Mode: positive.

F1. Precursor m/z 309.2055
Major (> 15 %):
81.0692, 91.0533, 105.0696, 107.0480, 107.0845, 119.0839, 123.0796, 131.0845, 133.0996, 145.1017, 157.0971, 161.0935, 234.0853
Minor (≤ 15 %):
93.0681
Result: Unknown. It comes off at 3.1 min.

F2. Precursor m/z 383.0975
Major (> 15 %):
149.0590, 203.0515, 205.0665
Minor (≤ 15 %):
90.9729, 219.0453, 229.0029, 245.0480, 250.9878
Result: Ranked ion formulas (unconfirmed): C18H18ClF2N2O3+ (100% of fragment height). It comes off at 0.3 min.

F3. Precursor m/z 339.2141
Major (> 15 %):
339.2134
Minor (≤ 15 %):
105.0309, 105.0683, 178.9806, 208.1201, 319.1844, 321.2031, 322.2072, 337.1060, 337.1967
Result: Neutral losses: H2O to 321.2031. Ranked ion formulas (unconfirmed): C14H31N2O7+ (80% of fragment height); C17H32NaO5+ (80% of fragment height). It comes off at 3.6 min.

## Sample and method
Species: Homo sapiens
Mass spectrometer: maXis
Study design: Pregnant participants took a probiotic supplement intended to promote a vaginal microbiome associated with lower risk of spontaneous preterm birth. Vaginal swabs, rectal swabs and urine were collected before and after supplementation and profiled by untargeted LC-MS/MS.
Clinical group: pregnant
Material: rectal swab
Treatment: before probiotic supplement
Method: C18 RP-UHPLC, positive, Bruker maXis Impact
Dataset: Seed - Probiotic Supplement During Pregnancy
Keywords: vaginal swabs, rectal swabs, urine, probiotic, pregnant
